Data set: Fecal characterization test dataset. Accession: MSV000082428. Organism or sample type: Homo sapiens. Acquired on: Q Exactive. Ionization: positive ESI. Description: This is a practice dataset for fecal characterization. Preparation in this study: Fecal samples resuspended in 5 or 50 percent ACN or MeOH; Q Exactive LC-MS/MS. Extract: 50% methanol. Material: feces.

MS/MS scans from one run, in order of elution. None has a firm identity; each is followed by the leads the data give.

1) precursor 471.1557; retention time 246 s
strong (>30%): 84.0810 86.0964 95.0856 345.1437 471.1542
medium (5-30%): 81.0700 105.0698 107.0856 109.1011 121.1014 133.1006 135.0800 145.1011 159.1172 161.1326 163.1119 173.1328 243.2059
Fragments with one fitting formula: 173.1328 C13H17+, 163.1119 C11H15O+, 161.1326 C12H17+, 159.1172 C12H15+, 145.1011 C11H13+, 133.1006 C10H13+, 121.1014 C9H13+, 109.1011 C8H13+, 107.0856 C8H11+, 105.0698 C8H9+, 95.0856 C7H11+, 86.0964 C5H12N+, 84.0810 C5H10N+, 81.0700 C6H9+.

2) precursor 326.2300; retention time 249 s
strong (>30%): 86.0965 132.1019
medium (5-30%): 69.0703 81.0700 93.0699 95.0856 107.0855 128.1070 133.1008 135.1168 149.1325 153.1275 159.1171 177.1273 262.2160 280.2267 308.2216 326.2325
Fragments with one fitting formula: 132.1019 C6H14NO2+, 128.1070 C7H14NO+, 107.0855 C8H11+, 95.0856 C7H11+, 93.0699 C7H9+, 86.0965 C5H12N+, 81.0700 C6H9+, 69.0703 C5H9+. Formula candidates: C16H33NNaO4+ (85% of fragment height).

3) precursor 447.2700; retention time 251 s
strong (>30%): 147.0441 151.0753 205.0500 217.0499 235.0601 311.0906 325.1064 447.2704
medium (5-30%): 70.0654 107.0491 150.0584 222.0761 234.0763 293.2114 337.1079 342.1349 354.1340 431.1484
Fragments with one fitting formula: 107.0491 C7H7O+, 70.0654 C4H8N+.

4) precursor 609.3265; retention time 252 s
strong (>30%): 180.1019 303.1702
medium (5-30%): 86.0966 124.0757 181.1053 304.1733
Best ion formula, uncertain: C33H45N4O7+.
Assigned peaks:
m/z 303.1702 C17H23N2O3+
m/z 180.1019 C10H14NO2+
m/z 124.0757 C7H10NO+
m/z 86.0966 C5H12N+

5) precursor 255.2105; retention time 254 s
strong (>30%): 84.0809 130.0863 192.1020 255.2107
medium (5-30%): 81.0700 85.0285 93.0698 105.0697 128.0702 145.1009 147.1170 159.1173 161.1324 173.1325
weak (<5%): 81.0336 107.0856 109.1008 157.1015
Fragments with one fitting formula: 173.1325 C13H17+, 161.1324 C12H17+, 159.1173 C12H15+, 147.1170 C11H15+, 145.1009 C11H13+, 105.0697 C8H9+, 93.0698 C7H9+, 81.0700 C6H9+.

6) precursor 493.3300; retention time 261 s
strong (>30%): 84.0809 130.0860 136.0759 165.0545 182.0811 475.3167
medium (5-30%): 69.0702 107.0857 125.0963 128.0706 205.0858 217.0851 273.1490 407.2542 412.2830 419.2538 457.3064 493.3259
Fragments with one fitting formula: 136.0759 C8H10NO+, 130.0860 C6H12NO2+, 128.0706 C6H10NO2+, 125.0963 C8H13O+, 107.0857 C8H11+, 84.0809 C5H10N+, 69.0702 C5H9+.

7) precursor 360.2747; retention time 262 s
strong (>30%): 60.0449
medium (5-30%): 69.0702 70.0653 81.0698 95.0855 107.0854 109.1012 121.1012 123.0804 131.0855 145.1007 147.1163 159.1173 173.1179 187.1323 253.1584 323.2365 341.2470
C19H38NO5+; most likely C19H37NO5 as [M+H]+. No structure assigned.
Assigned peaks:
m/z 187.1323 C10H19O3+ (loss of C9H19NO2)
m/z 173.1179 C9H17O3+ (loss of C10H21NO2)
m/z 159.1173 C12H15+
m/z 147.1163 C11H15+
m/z 145.1007 C11H13+
m/z 131.0855 C10H11+
m/z 123.0804 C8H11O+
m/z 121.1012 C9H13+
m/z 109.1012 C8H13+
m/z 107.0854 C8H11+
m/z 95.0855 C7H11+
m/z 81.0698 C6H9+
m/z 70.0653 C4H8N+
m/z 69.0702 C5H9+
m/z 60.0449 C2H6NO+

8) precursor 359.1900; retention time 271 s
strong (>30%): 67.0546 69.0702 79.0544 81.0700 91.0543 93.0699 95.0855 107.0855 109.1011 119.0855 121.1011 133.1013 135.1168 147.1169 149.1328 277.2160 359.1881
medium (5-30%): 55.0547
Fragments with one fitting formula: 149.1328 C11H17+, 147.1169 C11H15+, 135.1168 C10H15+, 133.1013 C10H13+, 121.1011 C9H13+, 119.0855 C9H11+, 109.1011 C8H13+, 107.0855 C8H11+, 95.0855 C7H11+, 93.0699 C7H9+, 91.0543 C7H7+, 81.0700 C6H9+, 79.0544 C6H7+, 69.0702 C5H9+, 67.0546 C5H7+, 55.0547 C4H7+. Formula candidates: C14H31O10+ (96% of fragment height).

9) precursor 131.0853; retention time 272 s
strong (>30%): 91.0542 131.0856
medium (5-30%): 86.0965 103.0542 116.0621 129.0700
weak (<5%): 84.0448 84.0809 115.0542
Mass differences fit C2H4 to 103.0542. Fragments with one fitting formula: 129.0700 C10H9+, 115.0542 C9H7+, 103.0542 C8H7+, 91.0542 C7H7+.

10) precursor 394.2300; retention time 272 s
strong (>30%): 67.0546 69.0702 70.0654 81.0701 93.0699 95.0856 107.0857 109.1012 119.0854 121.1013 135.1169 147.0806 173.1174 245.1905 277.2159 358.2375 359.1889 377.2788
Fragments with one fitting formula: 173.1174 C9H17O3+, 135.1169 C10H15+, 121.1013 C9H13+, 119.0854 C9H11+, 109.1012 C8H13+, 107.0857 C8H11+, 95.0856 C7H11+, 93.0699 C7H9+, 81.0701 C6H9+, 70.0654 C4H8N+, 69.0702 C5H9+, 67.0546 C5H7+.

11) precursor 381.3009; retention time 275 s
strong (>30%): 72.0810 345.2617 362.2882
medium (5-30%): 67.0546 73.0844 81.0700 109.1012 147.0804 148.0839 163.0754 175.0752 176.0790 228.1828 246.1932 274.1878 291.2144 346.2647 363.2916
Fragments with one fitting formula: 109.1012 C8H13+, 81.0700 C6H9+, 72.0810 C4H10N+, 67.0546 C5H7+.

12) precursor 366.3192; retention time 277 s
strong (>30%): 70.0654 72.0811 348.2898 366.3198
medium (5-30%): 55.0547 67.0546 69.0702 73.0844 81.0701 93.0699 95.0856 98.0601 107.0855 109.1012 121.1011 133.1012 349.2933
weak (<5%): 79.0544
A weak lead: FA 18:3;O amide of putrescine, C22H40N2O2, [M+H]+. What was isolated is the M+1 isotope of that ion.

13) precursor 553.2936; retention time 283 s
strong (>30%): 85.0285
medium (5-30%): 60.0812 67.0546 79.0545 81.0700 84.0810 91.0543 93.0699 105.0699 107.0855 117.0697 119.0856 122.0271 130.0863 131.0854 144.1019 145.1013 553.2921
Formula candidates: C28H45N2O7S+ (100% of fragment height). Assuming C28H45N2O7S+: fragment formulas: 145.1013 C11H13+, 144.1019 C7H14NO2+, 131.0854 C10H11+, 130.0863 C6H12NO2+, 122.0271 C3H8NO2S+, 119.0856 C9H11+, 117.0697 C9H9+, 107.0855 C8H11+, 105.0699 C8H9+, 93.0699 C7H9+, 91.0543 C7H7+, 85.0285 C4H5O2+, 84.0810 C5H10N+, 81.0700 C6H9+, 79.0545 C6H7+, 67.0546 C5H7+, 60.0812 C3H10N+.

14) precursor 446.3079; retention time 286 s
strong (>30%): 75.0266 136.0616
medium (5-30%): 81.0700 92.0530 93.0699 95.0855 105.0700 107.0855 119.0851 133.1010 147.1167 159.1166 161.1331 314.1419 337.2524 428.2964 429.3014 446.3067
Best ion formula, uncertain: C27H44NO2S+.
Structure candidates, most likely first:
0.17 CSCCNC(=O)CCC(C)C1CCC2C3C(O)C(O)C4CC(O)CCC4(C)C3CCC12C as [M+H-2H2O]+
0.06 CSCCNC(=O)CCC(C)C1CCC2C3C(O)CC4CC(=O)CCC4(C)C3CCC12C as [M+H-H2O]+ (in silico)
0.77 other
Assigned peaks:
m/z 446.3067 C27H44NO2S+ precursor
m/z 428.2964 C27H42NOS+ (loss of H2O)
m/z 337.2524 C24H33O+ (loss of C3H11NOS)
m/z 161.1331 C12H17+
m/z 159.1166 C12H15+
m/z 147.1167 C11H15+
m/z 133.1010 C10H13+
m/z 119.0851 C9H11+
m/z 107.0855 C8H11+
m/z 105.0700 C8H9+
m/z 95.0855 C7H11+
m/z 93.0699 C7H9+
m/z 92.0530 C3H10NS+
m/z 81.0700 C6H9+
m/z 75.0266 C3H7S+

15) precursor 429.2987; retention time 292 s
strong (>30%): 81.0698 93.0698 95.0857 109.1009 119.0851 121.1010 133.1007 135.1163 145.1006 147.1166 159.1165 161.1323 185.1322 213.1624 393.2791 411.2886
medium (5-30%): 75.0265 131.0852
Mass differences fit H2O to 411.2886, 2 H2O to 393.2791. Fragments with one fitting formula: 161.1323 C12H17+, 159.1165 C12H15+, 147.1166 C11H15+, 145.1006 C11H13+, 135.1163 C10H15+, 133.1007 C10H13+, 131.0852 C10H11+, 121.1010 C9H13+, 119.0851 C9H11+, 109.1009 C8H13+, 95.0857 C7H11+, 93.0698 C7H9+, 81.0698 C6H9+.
